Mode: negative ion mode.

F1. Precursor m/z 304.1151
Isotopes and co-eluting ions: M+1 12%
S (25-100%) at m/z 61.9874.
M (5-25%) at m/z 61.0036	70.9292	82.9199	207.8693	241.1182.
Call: Ion formula probably C11H18N3O7-. A better scan would help confirm this. Observed at 1.6 min. Energy setting: 57.

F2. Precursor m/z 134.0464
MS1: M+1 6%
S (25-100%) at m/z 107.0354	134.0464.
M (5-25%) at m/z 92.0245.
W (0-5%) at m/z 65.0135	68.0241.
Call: Tentatively Adenine, Nc1nc[nH]c2ncnc1-2 (C5H5N5, [M-H]-). A better scan would help confirm this. Observed at 1.7 min. Energy setting: 57.
Fragment ions: m/z 65.0135 C3HN2- loss of C2H3N3; m/z 92.0245 C4H2N3- loss of CH2N2; m/z 107.0354 C4H3N4- loss of HCN; m/z 134.0464 C5H4N5- (precursor)
Candidates for C5H5N5 [M-H]-, with the chance of each: Adenine, Nc1nc[nH]c2ncnc1-2, p=0.61; not listed, p=0.39

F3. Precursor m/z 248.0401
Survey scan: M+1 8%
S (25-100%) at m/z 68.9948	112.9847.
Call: [M+CF3COO]- of C5H5N5, probably Adenine, Nc1nc[nH]c2ncnc1-2. Another ion of the same compound would help confirm this. Observed at 1.7 min. Energy setting: 57.
Fragment ions: m/z 68.9948 CF3-; m/z 112.9847 C2F3O2-

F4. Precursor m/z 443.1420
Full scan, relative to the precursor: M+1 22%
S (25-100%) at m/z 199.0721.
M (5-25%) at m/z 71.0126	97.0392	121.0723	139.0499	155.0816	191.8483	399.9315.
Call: Ranked ion formulas (unconfirmed): C17H23N4O10- 0.46. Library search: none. Observed at 1.7 min. Energy setting: 57.

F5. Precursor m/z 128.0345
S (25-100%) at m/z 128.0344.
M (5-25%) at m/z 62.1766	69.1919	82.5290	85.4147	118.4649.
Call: Ion formula probably C5H6NO3-. A better scan would help confirm this. Observed at 1.7 min. Energy setting: 57.

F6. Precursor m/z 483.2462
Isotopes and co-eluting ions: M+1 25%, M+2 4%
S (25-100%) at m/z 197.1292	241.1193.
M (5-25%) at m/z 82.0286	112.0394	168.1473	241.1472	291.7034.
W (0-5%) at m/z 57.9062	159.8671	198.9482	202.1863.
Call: Ion formula probably C22H35N4O8-. Observed at 1.6 min. Energy setting: 57.
Fragment ions: m/z 82.0286 C4H4NO-; m/z 112.0394 C5H6NO2-; m/z 197.1292 C10H17N2O2-

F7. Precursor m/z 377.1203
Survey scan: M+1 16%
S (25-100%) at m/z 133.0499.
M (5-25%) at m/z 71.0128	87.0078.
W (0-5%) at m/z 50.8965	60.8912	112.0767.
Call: No confident formula. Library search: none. Observed at 1.7 min. Energy setting: 57.

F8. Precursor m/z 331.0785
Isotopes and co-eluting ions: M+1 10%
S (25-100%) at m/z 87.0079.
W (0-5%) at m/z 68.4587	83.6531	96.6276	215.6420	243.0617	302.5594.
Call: Ion formula probably C12H15N2O9-. Observed at 1.7 min. Energy setting: 57.
Fragment ions: m/z 87.0079 C3H3O3-

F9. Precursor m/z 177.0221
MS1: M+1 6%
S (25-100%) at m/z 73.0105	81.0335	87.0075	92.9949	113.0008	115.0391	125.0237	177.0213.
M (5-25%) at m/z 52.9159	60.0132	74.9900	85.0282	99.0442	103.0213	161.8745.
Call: Ion formula probably C6H9O4S-. Observed at 1.6 min. Energy setting: 57.
Fragment ions: m/z 73.0105 C3H5S-; m/z 74.9900 C2H3OS-; m/z 81.0335 C5H5O- loss of CH4O3S; m/z 85.0282 C4H5O2- loss of C2H4O2S; m/z 87.0075 C3H3O3- loss of C3H6OS; m/z 99.0442 C5H7O2- loss of CH2O2S; m/z 103.0213 C4H7OS- loss of C2H2O3; m/z 115.0391 C5H7O3- loss of CH2OS; m/z 125.0237 C6H5O3- loss of H4OS; m/z 177.0213 C6H9O4S- (precursor)

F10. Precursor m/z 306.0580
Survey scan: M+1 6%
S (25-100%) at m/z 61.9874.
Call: Likely inorganic or metal-containing ion. Observed at 1.7 min. Energy setting: 57.

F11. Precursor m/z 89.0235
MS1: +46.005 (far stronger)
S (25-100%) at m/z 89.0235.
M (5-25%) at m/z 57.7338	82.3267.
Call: Ion formula C3H5O3-; adduct and structure open. A better scan would help confirm this. Observed at 1.7 min. Energy setting: 57.

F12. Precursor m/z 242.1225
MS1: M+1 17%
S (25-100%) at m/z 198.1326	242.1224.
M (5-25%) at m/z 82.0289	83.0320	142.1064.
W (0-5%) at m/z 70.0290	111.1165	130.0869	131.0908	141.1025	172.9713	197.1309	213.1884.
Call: Ion formula C11H17N2O4-; adduct and structure open. The selected precursor is its M+1 isotope peak. Observed at 1.7 min. Energy setting: 57.

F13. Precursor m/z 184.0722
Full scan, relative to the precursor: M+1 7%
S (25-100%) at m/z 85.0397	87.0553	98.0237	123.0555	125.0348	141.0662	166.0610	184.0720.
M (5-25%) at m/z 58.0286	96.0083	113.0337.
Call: [M-H]- of C7H11N3O3; a weak lead is 2-(5-methyl-3,6-dioxopiperazin-2-yl)acetamide, CC1NC(=O)C(CC(N)=O)NC1=O or something close to it. Likely class: Carboxylic acids and derivatives. Observed at 1.6 min. Energy setting: 57.
Fragment ions: m/z 58.0286 C2H4NO-; m/z 85.0397 C3H5N2O- loss of C4H5NO2; m/z 87.0553 C3H7N2O- loss of C4H3NO2; m/z 96.0083 C4H2NO2- loss of C3H8N2O; m/z 98.0237 C4H4NO2- loss of C3H6N2O; m/z 113.0337 C4H5N2O2- loss of C3H5NO; m/z 123.0555 C6H7N2O- loss of CH3NO2; m/z 125.0348 C5H5N2O2- loss of C2H5NO; m/z 141.0662 C6H9N2O2- loss of HNCO; m/z 166.0610 C7H8N3O2- loss of H2O; m/z 184.0720 C7H10N3O3- (precursor)
Candidates for C7H11N3O3 [M-H]-, with the chance of each: 2-(5-methyl-3,6-dioxopiperazin-2-yl)acetamide, CC1NC(=O)C(CC(N)=O)NC1=O, p=0.68; not listed, p=0.32

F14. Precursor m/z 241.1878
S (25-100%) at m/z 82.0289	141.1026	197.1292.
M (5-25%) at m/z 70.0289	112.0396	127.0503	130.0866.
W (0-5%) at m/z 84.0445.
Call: No confident formula. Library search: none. The spectrum may be mixed. Observed at 1.6 min. Energy setting: 57.

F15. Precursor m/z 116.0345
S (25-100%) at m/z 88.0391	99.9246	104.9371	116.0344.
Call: Ion formula C4H6NO3-; adduct and structure open. A better scan would help confirm this. Observed at 1.6 min. Energy setting: 57.

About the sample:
Instrument: Thermo Q Exactive HF hybrid Orbitrap
Study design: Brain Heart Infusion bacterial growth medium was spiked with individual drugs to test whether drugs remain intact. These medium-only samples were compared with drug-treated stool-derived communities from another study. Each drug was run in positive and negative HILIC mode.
This injection: medium: Brain Heart Infusion; dose: 20 µM; run type: medium control; treatment: Zacopridehydrochloridehydrate; material: bacterial growth medium
Title: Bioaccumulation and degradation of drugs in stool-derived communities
